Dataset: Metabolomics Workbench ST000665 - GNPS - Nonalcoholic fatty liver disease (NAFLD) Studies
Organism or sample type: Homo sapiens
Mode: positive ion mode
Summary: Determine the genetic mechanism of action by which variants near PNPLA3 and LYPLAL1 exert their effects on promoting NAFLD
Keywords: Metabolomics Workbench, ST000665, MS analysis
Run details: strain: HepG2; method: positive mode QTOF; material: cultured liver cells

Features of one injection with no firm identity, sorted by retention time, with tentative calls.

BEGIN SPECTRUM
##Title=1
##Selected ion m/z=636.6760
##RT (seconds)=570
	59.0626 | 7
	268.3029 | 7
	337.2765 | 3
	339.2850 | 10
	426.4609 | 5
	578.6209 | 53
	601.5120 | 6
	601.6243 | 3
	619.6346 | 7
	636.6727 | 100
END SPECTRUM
Candidate ion formulas, none certain: C41H86N3O+ (39% of fragment height). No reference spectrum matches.

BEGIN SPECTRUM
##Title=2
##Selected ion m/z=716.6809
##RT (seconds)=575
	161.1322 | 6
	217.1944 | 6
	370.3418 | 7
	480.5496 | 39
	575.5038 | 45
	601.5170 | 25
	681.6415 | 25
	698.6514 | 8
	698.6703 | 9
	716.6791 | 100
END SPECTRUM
Mass differences fit H2O to 698.6703. Fragments with one fitting formula: 161.1322 C12H17+. Formula: undetermined. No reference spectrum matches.

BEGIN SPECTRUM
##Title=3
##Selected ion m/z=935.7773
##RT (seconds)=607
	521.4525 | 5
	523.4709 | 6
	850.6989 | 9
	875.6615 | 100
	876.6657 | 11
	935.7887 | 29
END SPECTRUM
Best ion formula, uncertain: C59H103N2O6+. This ion alone may not settle the call. Much of the strong signal is not assigned to this ion.

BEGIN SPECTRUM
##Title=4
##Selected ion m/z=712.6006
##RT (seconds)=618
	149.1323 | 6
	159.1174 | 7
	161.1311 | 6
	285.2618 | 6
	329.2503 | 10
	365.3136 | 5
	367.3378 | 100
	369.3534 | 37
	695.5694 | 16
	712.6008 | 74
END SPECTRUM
Fragments with one fitting formula: 159.1174 C12H15+, 149.1323 C11H17+. Formula: undetermined. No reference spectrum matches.

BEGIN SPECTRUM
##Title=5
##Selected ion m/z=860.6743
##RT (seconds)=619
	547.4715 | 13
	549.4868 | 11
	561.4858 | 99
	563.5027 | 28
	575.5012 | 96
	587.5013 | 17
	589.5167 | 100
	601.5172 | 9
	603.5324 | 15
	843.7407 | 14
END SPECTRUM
Best ion formula, uncertain: C55H90NO6+.

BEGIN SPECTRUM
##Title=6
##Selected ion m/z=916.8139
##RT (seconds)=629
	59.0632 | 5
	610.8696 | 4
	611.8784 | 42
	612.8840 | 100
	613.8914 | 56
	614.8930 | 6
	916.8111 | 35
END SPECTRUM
Best ion formula, uncertain: C58H108NO6+. The selected precursor is its M+2 isotope peak.

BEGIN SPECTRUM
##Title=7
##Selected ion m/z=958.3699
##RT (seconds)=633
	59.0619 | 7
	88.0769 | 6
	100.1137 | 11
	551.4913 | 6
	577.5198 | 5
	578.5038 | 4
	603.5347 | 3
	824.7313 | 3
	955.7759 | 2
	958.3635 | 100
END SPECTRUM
Fragments with one fitting formula: 88.0769 C4H10NO+. Formula: undetermined. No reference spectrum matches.

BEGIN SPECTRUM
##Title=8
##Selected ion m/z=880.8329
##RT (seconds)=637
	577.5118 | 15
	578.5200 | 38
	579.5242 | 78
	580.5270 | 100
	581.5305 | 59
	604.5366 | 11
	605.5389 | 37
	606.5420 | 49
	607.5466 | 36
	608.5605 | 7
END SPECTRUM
Formula: undetermined. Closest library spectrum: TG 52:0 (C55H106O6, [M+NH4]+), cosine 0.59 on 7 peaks; too weak to name it.
